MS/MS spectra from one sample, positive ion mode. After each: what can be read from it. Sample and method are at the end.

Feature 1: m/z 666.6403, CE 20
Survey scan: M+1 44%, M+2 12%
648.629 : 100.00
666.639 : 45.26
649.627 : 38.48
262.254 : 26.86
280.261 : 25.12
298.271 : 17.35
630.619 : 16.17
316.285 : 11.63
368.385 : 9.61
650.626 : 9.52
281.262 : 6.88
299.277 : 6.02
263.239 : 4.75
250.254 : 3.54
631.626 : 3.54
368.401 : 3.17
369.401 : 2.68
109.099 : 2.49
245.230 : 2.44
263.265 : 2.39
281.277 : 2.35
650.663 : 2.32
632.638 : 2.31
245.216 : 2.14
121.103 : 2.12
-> Ion C42H84NO4+, likely [M+H]+ of C42H83NO4; structure open. This scan alone may not settle the call. Confidence 0.82. Eluted at 5.9 min.
Peaks: 262.254 C18H32N+; 316.285 C18H38NO3+; 630.619 C42H80NO2+ loss of 2 H2O; 648.629 C42H82NO3+ loss of H2O; 666.639 C42H84NO4+ (precursor)

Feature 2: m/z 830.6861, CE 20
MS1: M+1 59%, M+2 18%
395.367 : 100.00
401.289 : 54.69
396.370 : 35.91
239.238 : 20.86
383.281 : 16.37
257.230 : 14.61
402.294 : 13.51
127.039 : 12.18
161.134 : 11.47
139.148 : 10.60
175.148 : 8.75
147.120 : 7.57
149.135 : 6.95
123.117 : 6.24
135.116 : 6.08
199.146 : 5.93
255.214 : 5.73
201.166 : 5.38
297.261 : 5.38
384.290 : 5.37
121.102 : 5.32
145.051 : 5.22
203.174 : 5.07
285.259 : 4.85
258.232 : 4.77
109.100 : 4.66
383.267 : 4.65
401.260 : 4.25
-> Tentatively 16:0-Glc-Stigmasterol, CCCCCCCCCCCCCCCC(=O)OCC1OC(OC2CCC3(C)C(=CCC4C3CCC3(C)C(C(C)C=CC(CC)C(C)C)CCC43)C2)C(O)C(O)C1O or a related isomer (C51H88O7, [M+NH4]+). Class: Steroids and steroid derivatives. Confidence 0.52. Eluted at 5.8 min.
Peaks: 109.100 C8H13+; 123.117 C9H15+; 127.039 C6H7O3+; 139.148 C10H19+; 175.148 C13H19+; 239.238 C16H31O+; 384.290 C25H38NO2+; 395.367 C29H47+; 401.289 C22H41O6+
Structure candidates for C51H88O7 [M+NH4]+, most likely first: 16:0-Glc-Stigmasterol, CCCCCCCCCCCCCCCC(=O)OCC1OC(OC2CCC3(C)C(=CCC4C3CCC3(C)C(C(C)C=CC(CC)C(C)C)CCC43)C2)C(O)C(O)C1O (52%); CCCCCCCCCCCCCCCCC(=O)OCC1OC(OC2CCC3(C)C(=CCC4C3CCC3(C)C(C(C)C=CC(C)C(C)C)CCC43)C2)C(O)C(O)C1O (7%); other (41%)

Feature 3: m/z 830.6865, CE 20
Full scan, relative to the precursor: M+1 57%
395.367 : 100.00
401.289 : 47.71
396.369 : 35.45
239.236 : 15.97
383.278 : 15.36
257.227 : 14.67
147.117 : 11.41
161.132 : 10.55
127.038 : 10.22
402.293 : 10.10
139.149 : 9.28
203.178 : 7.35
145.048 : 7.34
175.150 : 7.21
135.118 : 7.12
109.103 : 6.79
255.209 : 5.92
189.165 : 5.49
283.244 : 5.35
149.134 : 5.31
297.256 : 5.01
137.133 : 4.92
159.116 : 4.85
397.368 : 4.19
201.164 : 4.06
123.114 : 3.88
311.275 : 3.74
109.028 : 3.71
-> Tentatively 16:0-Glc-Stigmasterol, CCCCCCCCCCCCCCCC(=O)OCC1OC(OC2CCC3(C)C(=CCC4C3CCC3(C)C(C(C)C=CC(CC)C(C)C)CCC43)C2)C(O)C(O)C1O or a related isomer (C51H88O7, [M+NH4]+). Class: Steroids and steroid derivatives. Confidence 0.53. Eluted at 5.9 min.
Peaks: 127.038 C6H7O3+; 137.133 C10H17+; 147.117 C11H15+; 159.116 C12H15+; 161.132 C12H17+; 201.164 C15H21+; 203.178 C15H23+; 239.236 C16H31O+; 255.209 C19H27+; 257.227 C19H29+; 283.244 C21H31+; 383.278 C22H39O5+; 395.367 C29H47+; 397.368 C25H49O3+; 401.289 C22H41O6+
Structure candidates for C51H88O7 [M+NH4]+, most likely first: 16:0-Glc-Stigmasterol, CCCCCCCCCCCCCCCC(=O)OCC1OC(OC2CCC3(C)C(=CCC4C3CCC3(C)C(C(C)C=CC(CC)C(C)C)CCC43)C2)C(O)C(O)C1O (53%); CCCCCCCCCCCCCCCCC(=O)OCC1OC(OC2CCC3(C)C(=CCC4C3CCC3(C)C(C(C)C=CC(C)C(C)C)CCC43)C2)C(O)C(O)C1O (7%); other (40%)

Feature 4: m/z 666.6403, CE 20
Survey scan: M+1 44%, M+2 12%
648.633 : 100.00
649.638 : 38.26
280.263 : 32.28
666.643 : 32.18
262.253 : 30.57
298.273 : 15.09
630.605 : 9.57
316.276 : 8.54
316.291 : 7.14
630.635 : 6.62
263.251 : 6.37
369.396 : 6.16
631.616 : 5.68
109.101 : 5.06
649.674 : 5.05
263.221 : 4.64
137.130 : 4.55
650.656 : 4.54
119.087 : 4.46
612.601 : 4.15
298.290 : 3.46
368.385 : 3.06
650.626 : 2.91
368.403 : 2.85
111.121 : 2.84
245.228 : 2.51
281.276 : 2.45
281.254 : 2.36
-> The ion is C42H84NO4+. Class: Sphingolipids. This scan alone may not settle the call. Confidence 0.98. Eluted at 5.9 min.
Peaks: 109.101 C8H13+; 262.253 C18H32N+; 263.221 C14H31O4+; 280.263 C18H34NO+; 298.273 C18H36NO2+; 666.643 C42H84NO4+ (precursor)

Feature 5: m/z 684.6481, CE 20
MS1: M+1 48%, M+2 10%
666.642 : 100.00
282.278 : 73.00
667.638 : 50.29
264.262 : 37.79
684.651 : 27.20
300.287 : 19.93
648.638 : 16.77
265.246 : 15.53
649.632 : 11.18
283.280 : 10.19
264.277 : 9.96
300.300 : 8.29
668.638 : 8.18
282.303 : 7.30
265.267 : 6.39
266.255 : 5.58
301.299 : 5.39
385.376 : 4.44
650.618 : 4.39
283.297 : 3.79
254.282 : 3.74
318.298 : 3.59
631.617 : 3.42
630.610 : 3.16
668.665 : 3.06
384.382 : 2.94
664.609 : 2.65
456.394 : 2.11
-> Ion C42H86NO5+, likely [M+H]+ of C42H85NO5; structure open. Class: Sphingolipids. This scan alone may not settle the call. Confidence 0.71. Eluted at 5.9 min.
Peaks: 282.278 C18H36NO+; 666.642 C42H84NO4+ loss of H2O; 684.651 C42H86NO5+ (precursor)

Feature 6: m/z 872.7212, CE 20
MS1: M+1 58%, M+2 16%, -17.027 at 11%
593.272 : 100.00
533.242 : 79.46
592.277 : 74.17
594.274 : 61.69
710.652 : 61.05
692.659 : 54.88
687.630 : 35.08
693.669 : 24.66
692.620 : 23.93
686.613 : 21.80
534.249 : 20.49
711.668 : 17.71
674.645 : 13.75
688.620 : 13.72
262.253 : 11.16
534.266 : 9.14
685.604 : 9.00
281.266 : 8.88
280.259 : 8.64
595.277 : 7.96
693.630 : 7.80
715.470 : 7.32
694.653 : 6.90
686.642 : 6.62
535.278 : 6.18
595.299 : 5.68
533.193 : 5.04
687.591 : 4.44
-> The ion is C50H98NO10+. This scan alone may not settle the call. Eluted at 5.9 min.

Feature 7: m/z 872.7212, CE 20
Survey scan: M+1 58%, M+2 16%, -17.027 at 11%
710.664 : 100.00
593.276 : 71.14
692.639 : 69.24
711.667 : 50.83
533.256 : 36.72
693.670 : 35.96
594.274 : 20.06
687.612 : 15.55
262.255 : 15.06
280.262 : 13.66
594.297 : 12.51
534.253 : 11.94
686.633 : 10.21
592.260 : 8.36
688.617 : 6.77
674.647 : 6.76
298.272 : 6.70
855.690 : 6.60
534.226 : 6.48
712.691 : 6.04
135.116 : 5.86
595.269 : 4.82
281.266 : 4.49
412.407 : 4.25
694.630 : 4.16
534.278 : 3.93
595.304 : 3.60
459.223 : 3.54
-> The ion is C50H98NO10+. This scan alone may not settle the call. Eluted at 5.8 min.

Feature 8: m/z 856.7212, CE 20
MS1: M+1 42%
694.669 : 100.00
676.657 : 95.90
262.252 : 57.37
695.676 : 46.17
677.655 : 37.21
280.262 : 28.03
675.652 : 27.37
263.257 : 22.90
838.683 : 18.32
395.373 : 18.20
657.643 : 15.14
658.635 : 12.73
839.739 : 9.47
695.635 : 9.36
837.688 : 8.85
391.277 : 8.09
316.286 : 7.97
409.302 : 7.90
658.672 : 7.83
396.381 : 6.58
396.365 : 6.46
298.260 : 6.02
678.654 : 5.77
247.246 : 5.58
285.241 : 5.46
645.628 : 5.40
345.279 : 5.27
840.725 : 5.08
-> Ion C50H98NO9+, likely [M+H]+ of C50H97NO9; structure open. Confidence 0.75. Eluted at 5.9 min.
Peaks: 262.252 C18H32N+; 285.241 C17H33O3+; 316.286 C18H38NO3+; 345.279 C23H37O2+; 396.381 C25H50NO2+; 658.635 C40H84NO5+; 676.657 C44H86NO3+; 678.654 C47H84NO+; 694.669 C44H88NO4+; 695.635 C47H83O3+

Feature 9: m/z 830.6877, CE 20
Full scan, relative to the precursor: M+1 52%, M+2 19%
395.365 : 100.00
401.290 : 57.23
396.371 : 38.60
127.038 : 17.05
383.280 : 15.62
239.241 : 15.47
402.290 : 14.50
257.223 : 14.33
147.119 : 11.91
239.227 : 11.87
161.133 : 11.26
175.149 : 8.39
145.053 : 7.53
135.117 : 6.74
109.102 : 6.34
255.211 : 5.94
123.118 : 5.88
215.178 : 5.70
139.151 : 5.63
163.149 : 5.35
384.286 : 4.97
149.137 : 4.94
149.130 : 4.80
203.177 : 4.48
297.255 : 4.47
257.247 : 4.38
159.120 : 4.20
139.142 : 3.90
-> Tentatively 16:0-Glc-Stigmasterol, CCCCCCCCCCCCCCCC(=O)OCC1OC(OC2CCC3(C)C(=CCC4C3CCC3(C)C(C(C)C=CC(CC)C(C)C)CCC43)C2)C(O)C(O)C1O or a related isomer (C51H88O7, [M+NH4]+). Class: Steroids and steroid derivatives. Confidence 0.52. Eluted at 5.8 min.
Peaks: 123.118 C9H15+; 135.117 C10H15+; 161.133 C12H17+; 163.149 C12H19+; 175.149 C13H19+; 255.211 C19H27+; 257.247 C16H33O2+; 383.280 C22H39O5+; 395.365 C29H47+; 401.290 C22H41O6+; 402.290 C29H38O+•
Structure candidates for C51H88O7 [M+NH4]+, most likely first: 16:0-Glc-Stigmasterol, CCCCCCCCCCCCCCCC(=O)OCC1OC(OC2CCC3(C)C(=CCC4C3CCC3(C)C(C(C)C=CC(CC)C(C)C)CCC43)C2)C(O)C(O)C1O (52%); CCCCCCCCCCCCCCCCC(=O)OCC1OC(OC2CCC3(C)C(=CCC4C3CCC3(C)C(C(C)C=CC(C)C(C)C)CCC43)C2)C(O)C(O)C1O (7%); other (41%)

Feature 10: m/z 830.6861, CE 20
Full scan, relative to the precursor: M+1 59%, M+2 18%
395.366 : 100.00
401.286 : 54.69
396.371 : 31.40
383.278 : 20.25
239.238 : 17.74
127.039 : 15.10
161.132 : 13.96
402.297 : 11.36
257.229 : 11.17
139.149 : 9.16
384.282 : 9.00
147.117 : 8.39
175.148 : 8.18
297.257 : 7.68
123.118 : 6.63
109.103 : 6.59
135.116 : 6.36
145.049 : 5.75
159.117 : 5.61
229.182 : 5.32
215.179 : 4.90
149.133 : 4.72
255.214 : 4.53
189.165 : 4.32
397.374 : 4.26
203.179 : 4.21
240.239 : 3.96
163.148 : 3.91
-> Tentatively 16:0-Glc-Stigmasterol, CCCCCCCCCCCCCCCC(=O)OCC1OC(OC2CCC3(C)C(=CCC4C3CCC3(C)C(C(C)C=CC(CC)C(C)C)CCC43)C2)C(O)C(O)C1O or a related isomer (C51H88O7, [M+NH4]+). Class: Steroids and steroid derivatives. Confidence 0.52. Eluted at 5.9 min.
Peaks: 123.118 C9H15+; 127.039 C6H7O3+; 135.116 C10H15+; 139.149 C10H19+; 145.049 C6H9O4+; 147.117 C11H15+; 149.133 C11H17+; 159.117 C12H15+; 161.132 C12H17+; 175.148 C13H19+; 203.179 C15H23+; 215.179 C16H23+; 239.238 C16H31O+; 297.257 C22H33+; 383.278 C22H39O5+; 395.366 C29H47+
Structure candidates for C51H88O7 [M+NH4]+, most likely first: 16:0-Glc-Stigmasterol, CCCCCCCCCCCCCCCC(=O)OCC1OC(OC2CCC3(C)C(=CCC4C3CCC3(C)C(C(C)C=CC(CC)C(C)C)CCC43)C2)C(O)C(O)C1O (52%); CCCCCCCCCCCCCCCCC(=O)OCC1OC(OC2CCC3(C)C(=CCC4C3CCC3(C)C(C(C)C=CC(C)C(C)C)CCC43)C2)C(O)C(O)C1O (7%); other (41%)

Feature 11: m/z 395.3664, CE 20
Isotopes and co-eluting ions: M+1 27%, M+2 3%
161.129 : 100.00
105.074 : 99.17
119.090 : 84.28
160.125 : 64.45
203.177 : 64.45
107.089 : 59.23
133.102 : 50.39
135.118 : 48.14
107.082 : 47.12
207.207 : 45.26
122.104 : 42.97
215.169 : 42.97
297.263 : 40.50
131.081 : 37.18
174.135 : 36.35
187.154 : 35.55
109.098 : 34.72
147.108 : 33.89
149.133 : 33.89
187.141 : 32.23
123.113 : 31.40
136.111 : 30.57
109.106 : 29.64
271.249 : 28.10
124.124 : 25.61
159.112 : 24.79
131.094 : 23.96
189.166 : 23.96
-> Fragments with one fitting formula: 161.129 C7H17N2O2+, 149.133 C11H17+, 133.102 C10H13+, 131.081 C5H11N2O2+. Eluted at 5.9 min.

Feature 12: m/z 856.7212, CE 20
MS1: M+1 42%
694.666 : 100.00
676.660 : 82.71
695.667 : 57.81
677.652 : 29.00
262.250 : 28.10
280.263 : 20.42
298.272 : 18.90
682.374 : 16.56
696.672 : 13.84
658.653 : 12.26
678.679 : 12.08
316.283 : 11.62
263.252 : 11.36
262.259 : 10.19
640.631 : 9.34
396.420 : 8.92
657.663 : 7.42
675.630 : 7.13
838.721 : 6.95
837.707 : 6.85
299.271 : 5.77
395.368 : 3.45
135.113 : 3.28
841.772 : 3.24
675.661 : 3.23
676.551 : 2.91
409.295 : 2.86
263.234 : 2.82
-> Ion C50H98NO9+, likely [M+H]+ of C50H97NO9; structure open. Class: Sphingolipids. Confidence 0.78. Eluted at 5.9 min.
Peaks: 280.263 C18H34NO+; 298.272 C18H36NO2+; 316.283 C18H38NO3+; 396.420 C26H54NO+; 658.653 C44H84NO2+; 675.630 C44H83O4+; 676.660 C44H86NO3+; 678.679 C44H88NO3+; 694.666 C48H86O2+•; 695.667 C48H87O2+

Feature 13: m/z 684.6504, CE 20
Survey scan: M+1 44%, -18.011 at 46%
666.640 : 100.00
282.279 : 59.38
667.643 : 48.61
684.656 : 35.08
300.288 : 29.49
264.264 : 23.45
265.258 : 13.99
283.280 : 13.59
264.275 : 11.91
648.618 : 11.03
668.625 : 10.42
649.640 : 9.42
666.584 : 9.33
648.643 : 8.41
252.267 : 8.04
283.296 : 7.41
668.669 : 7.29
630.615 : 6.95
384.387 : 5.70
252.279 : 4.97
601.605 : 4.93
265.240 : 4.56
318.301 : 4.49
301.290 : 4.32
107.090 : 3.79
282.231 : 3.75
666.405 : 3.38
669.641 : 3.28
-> A weak lead: Cer 42:0;O4, C42H85NO5, [M+H]+. This scan alone may not settle the call. Confidence 0.63. Eluted at 5.9 min.
Peaks: 282.279 C18H36NO+; 300.288 C18H38NO2+; 318.301 C18H40NO3+; 630.615 C42H80NO2+ loss of 3 H2O; 666.640 C42H84NO4+ loss of H2O; 684.656 C42H86NO5+ (precursor)

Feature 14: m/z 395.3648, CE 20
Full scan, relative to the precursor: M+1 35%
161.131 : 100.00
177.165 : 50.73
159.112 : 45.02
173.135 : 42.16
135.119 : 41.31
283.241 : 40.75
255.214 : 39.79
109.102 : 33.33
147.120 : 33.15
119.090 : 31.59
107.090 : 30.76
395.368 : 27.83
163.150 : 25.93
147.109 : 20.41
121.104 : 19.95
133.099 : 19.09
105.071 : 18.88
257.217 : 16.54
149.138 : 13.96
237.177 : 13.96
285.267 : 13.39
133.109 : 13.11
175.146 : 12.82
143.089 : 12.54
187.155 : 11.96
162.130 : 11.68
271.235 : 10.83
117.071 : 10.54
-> The ion is C29H47+. Possibly formed in the source. Some main peaks are unassigned, so the spectrum may be mixed. Eluted at 5.9 min.

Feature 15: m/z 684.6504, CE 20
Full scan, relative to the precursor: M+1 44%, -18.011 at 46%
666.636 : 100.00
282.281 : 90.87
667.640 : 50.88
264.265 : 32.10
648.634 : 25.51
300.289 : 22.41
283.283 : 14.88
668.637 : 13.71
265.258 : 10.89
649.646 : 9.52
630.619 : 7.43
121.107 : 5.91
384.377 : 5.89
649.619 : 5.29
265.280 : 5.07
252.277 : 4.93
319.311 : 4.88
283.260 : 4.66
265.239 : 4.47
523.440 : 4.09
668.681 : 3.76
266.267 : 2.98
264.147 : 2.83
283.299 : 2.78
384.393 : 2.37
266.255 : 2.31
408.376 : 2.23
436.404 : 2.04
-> The ion is C42H86NO5+. This scan alone may not settle the call. Eluted at 5.9 min.

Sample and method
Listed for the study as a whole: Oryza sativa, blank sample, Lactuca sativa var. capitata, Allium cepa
Acquired on: Waters Xevo G2 Q-Tof
Run details: cultivar: Shimasanngo; organism: Momordica charantia var. pavel; tissue: leaf, stem; growth med: soil (promix and vermiculite)
Project: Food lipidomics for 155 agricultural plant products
